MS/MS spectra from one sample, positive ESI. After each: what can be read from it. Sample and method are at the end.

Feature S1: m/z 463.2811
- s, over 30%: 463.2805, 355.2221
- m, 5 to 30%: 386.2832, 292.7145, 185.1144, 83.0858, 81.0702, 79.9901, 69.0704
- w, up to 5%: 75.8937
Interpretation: Ion formula probably C23H44O7P+. This scan alone may not settle the call. Eluted at 11.5 min.

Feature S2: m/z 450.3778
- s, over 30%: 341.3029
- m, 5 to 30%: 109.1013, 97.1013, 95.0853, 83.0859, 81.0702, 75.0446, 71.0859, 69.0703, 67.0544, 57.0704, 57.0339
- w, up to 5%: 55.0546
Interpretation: The ion is C24H52NO6+. Eluted at 11.5 min.

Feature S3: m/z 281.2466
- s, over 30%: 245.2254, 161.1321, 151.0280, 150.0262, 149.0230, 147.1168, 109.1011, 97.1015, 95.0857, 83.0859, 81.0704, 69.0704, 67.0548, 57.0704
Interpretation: The ion is C18H33O2+. Likely class: Fatty Acyls. Confidence 1.00. Eluted at 11.6 min.
Assigned peaks: 57.0704 = C4H9+; 67.0548 = C5H7+; 69.0704 = C5H9+; 81.0704 = C6H9+; 83.0859 = C6H11+ (C12H22O2 lost); 95.0857 = C7H11+ (C11H22O2 lost); 97.1015 = C7H13+ (C11H20O2 lost); 109.1011 = C8H13+ (C10H20O2 lost); 147.1168 = C11H15+ (C7H18O2 lost); 245.2254 = C18H29+ (2 H2O lost)

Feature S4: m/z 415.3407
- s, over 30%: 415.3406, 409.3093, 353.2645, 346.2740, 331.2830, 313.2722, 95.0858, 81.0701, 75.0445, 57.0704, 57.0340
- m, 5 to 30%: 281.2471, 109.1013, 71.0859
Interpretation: Ion formula probably C24H47O5+. Likely class: Glycerolipids. Confidence 0.65. Eluted at 11.6 min.
Assigned peaks: 57.0340 = C3H5O+; 57.0704 = C4H9+; 71.0859 = C5H11+; 75.0445 = C3H7O2+; 81.0701 = C6H9+; 95.0858 = C7H11+; 109.1013 = C8H13+; 281.2471 = C18H33O2+ (C6H14O3 lost); 313.2722 = C19H37O3+ (C5H10O2 lost); 331.2830 = C19H39O4+ (C5H8O lost)

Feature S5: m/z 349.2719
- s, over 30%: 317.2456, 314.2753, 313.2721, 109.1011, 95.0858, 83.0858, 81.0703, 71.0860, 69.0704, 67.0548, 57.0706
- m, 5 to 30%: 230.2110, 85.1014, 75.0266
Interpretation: Ion formula probably C22H37O3+. This scan alone may not settle the call. Confidence 0.90. Eluted at 11.6 min.
Assigned peaks: 57.0706 = C4H9+; 67.0548 = C5H7+; 69.0704 = C5H9+; 71.0860 = C5H11+; 81.0703 = C6H9+; 83.0858 = C6H11+; 85.1014 = C6H13+; 95.0858 = C7H11+; 109.1011 = C8H13+

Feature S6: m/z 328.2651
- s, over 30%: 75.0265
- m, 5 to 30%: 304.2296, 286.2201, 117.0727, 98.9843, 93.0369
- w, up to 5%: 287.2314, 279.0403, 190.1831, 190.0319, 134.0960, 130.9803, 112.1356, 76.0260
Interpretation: Tentative formulas, best first: C19H38NOS+, score 0.26. Eluted at 11.7 min.

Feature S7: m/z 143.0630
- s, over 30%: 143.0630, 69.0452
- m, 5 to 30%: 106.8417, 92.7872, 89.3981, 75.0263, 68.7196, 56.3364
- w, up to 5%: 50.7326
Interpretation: C6H11N2S+; most likely C6H10N2S as [M+H]+. No structure assigned. Confidence 0.87. Eluted at 11.7 min.
Assigned peaks: 69.0452 = C3H5N2+ (C3H6S lost); 75.0263 = C3H7S+ (C3H4N2 lost); 143.0630 = precursor
Possible structures for C6H10N2S [M+H]+ (probability): 3-imidazol-1-ylpropane-1-thiol, SCCCn1ccnc1: 0.29; none of these: 0.71

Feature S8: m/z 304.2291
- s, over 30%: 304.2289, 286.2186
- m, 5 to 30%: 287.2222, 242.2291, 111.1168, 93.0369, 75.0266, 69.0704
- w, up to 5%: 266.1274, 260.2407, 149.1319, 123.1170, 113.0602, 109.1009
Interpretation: Precursor loses H2O to 286.2186. Tentative formulas, best first: C16H34NO2S+, score 0.59. The first would be C16H33NO2S as [M+H]+. Assuming C16H34NO2S+: fragments: 286.2186 C16H32NOS+, 260.2407 C15H34NS+, 149.1319 C11H17+, 123.1170 C9H15+, 113.0602 C6H9O2+, 111.1168 C8H15+, 109.1009 C8H13+, 93.0369 C3H9OS+, 75.0266 C3H7S+, 69.0704 C5H9+. Eluted at 11.7 min.

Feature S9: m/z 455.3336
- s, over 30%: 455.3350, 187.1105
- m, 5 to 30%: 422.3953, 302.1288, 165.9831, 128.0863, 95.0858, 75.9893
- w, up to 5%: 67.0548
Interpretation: The ion is C24H48NaO6+. Another ion of the same compound would help confirm this. Eluted at 11.7 min.

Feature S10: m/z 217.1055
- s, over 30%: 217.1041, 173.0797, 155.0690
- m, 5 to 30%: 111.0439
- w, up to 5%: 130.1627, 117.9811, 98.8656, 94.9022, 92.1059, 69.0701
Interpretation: Fragments with one fitting formula: 111.0439 C6H7O2+, 69.0701 C5H9+. Eluted at 11.7 min.

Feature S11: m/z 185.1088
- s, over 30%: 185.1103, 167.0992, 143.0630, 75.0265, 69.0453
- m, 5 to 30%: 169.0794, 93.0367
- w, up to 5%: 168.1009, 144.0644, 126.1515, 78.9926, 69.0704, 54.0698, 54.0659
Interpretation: Precursor loses H2O to 167.0992, C3H6 to 143.0630. Eluted at 11.7 min.

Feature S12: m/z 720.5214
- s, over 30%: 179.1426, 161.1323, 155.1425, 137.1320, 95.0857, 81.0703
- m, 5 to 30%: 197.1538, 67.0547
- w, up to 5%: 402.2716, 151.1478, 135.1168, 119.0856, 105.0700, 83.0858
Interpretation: Fragments with one fitting formula: 161.1323 C12H17+, 137.1320 C10H17+, 95.0857 C7H11+, 81.0703 C6H9+, 67.0547 C5H7+. Eluted at 11.8 min.

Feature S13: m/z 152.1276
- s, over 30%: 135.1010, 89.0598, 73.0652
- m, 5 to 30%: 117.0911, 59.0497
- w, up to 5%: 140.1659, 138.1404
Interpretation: [M+NH4]+ of C6H14O3, probably 2-(2-Ethoxyethoxy)ethanol, CCOCCOCCO. Confidence 0.81. Eluted at 11.9 min.
Assigned peaks: 59.0497 = C3H7O+ (C3H11NO2 lost); 73.0652 = C4H9O+ (C2H9NO2 lost); 89.0598 = C4H9O2+ (C2H9NO lost); 117.0911 = C6H13O2+ (H2O + NH3 lost); 135.1010 = C6H15O3+ (NH3 lost)
Possible structures for C6H14O3 [M+NH4]+ (probability): 2-(2-Ethoxyethoxy)ethanol, CCOCCOCCO: 0.81; none of these: 0.19

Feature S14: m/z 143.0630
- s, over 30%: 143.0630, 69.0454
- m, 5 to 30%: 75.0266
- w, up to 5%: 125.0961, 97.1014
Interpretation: C6H11N2S+; most likely C6H10N2S as [M+H]+. No structure assigned. This scan alone may not settle the call. Confidence 0.87. Eluted at 11.9 min.
Assigned peaks: 69.0454 = C3H5N2+ (C3H6S lost); 75.0266 = C3H7S+ (C3H4N2 lost); 143.0630 = precursor

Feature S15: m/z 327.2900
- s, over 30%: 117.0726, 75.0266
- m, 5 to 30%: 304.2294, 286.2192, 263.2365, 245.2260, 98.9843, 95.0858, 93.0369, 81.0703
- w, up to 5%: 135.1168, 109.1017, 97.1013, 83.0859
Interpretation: Fragments with one fitting formula: 95.0858 C7H11+, 81.0703 C6H9+. Eluted at 12.0 min.

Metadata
Organisms in the study include: Bacteria, Fungi
Instrument: Q Exactive Plus
Setting: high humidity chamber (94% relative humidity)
Material: building material coupon swab
Title: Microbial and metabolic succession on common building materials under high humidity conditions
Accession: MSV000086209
